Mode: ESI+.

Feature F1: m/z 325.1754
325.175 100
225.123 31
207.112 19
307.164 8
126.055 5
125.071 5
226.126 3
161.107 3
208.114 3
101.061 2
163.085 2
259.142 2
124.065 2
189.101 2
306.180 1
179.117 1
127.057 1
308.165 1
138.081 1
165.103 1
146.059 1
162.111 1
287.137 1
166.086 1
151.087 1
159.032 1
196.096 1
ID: Likely formula C16H24N2O5 ([M+H]+, ion C16H25N2O5+). A better scan would help confirm this. Retention time: 172 s.
Peaks: 101.061: C5H9O2+ | 125.071: C6H9N2O+ | 126.055: C6H8NO2+ | 161.107: C10H13N2+ | 189.101: C11H13N2O+ | 207.112: C11H15N2O2+ | 225.123: C11H17N2O3+ | 307.164: C16H23N2O4+ | 325.175: C16H25N2O5+ (precursor)

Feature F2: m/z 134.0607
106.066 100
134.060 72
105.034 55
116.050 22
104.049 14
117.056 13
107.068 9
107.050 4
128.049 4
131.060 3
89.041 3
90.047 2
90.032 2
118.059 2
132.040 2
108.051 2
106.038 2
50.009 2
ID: Likely formula C8H7NO ([M+H]+, ion C8H8NO+). Retention time: 172 s.
Peaks: 104.049: C7H6N+ | 105.034: C7H5O+ | 106.066: C7H8N+ | 107.050: C7H7O+ | 116.050: C8H6N+ | 117.056: C8H7N+• | 134.060: C8H8NO+ (precursor)
Candidates for C8H7NO [M+H]+, with the chance of each: 2-Oxindole, O=C1Cc2ccccc2N1: 22% | 5-hydroxyindole, Oc1ccc2[nH]ccc2c1: 6% | 2H-1,2-benzoxazine, C1=Cc2ccccc2ON1: 4% | 4-Hydroxyindole, Oc1cccc2[nH]ccc12: 3% | other: 65%

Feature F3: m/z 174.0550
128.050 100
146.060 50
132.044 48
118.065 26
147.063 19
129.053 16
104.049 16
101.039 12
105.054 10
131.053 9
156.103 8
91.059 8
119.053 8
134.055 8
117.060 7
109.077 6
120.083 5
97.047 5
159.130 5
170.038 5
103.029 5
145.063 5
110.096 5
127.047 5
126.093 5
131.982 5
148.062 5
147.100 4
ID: Best ion formula, uncertain: C10H8NO2+. This ion alone may not settle the call. Retention time: 171 s.
Peaks: 101.039: C8H5+ | 104.049: C7H6N+ | 118.065: C8H8N+ | 128.050: C9H6N+ | 132.044: C8H6NO+ | 146.060: C9H8NO+

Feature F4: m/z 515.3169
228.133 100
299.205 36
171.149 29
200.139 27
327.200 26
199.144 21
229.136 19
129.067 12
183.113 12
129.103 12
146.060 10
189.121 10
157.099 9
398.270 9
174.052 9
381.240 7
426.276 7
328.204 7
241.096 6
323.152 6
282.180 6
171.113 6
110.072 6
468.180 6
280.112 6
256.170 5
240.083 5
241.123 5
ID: Best ion formula, uncertain: C23H43N6O7+. Retention time: 171 s.
Peaks: 110.072: C5H8N3+ | 129.067: C5H9N2O2+ | 129.103: C6H13N2O+ | 146.060: C9H8NO+ | 171.113: C8H15N2O2+ | 171.149: C9H19N2O+ | 174.052: C5H8N3O4+ | 183.113: C9H15N2O2+ | 199.144: C10H19N2O2+ | 200.139: C9H18N3O2+ | 240.083: C6H14N3O7+ | 241.123: C16H17O2+ | 256.170: C17H22NO+ | 299.205: C9H27N6O5+
Candidates for C23H42N6O7 [M+H]+, with the chance of each: CC(C)CC(NC(=O)C(N)CC(N)=O)C(=O)NC(C(=O)NC(C(=O)NC(C)C(=O)O)C(C)C)C(C)C (in silico): 5% | CC(C)CC(NC(=O)C(N)CC(N)=O)C(=O)NC(C(=O)NC(C)C(=O)NC(C(=O)O)C(C)C)C(C)C: 5% | other: 90%

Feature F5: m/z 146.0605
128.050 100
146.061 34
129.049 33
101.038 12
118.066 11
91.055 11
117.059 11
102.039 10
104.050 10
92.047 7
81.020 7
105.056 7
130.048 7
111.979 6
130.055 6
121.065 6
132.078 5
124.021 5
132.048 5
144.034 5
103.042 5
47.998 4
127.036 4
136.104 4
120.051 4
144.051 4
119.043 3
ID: The ion is C9H8NO+. A better scan would help confirm this. Retention time: 167 s.
Peaks: 101.038: C8H5+ | 104.050: C7H6N+ | 118.066: C8H8N+ | 128.050: C9H6N+ | 146.061: C9H8NO+ (precursor)

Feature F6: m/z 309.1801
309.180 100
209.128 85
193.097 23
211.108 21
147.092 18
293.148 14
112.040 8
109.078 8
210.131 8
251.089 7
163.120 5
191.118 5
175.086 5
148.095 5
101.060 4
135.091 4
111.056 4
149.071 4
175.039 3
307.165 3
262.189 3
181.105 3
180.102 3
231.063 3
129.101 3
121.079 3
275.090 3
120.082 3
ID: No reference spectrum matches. Tentative formulas, best first: C16H25N2O4+ (67% of fragment height). Low-mass fragments fit 147.092 C9H11N2+, 135.091 C8H11N2+, 112.040 C5H6NO2+, 101.060 C5H9O2+. Retention time: 166 s.

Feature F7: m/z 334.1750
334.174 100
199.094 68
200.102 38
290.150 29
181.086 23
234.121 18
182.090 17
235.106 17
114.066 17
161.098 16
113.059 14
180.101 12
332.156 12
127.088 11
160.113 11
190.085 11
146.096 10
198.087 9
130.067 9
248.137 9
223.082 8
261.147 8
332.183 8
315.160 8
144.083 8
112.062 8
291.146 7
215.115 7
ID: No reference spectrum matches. Formula: undetermined. Low-mass fragments fit 146.096 C10H12N+, 114.066 C4H8N3O+. Retention time: 168 s.

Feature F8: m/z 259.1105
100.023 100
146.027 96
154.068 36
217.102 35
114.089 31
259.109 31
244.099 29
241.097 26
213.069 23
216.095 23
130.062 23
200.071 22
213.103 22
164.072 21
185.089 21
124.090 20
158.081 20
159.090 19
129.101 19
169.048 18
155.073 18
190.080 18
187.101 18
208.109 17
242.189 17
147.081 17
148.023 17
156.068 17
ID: Best ion formula, uncertain: C11H19N2O3S+. A better scan would help confirm this. Retention time: 165 s.

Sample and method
Sample origin: Homo sapiens
MS platform: maXis
This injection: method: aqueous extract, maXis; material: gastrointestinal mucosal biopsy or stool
Dataset: Human dataset
Tags: Human, Gastrointestinal tract
MassIVE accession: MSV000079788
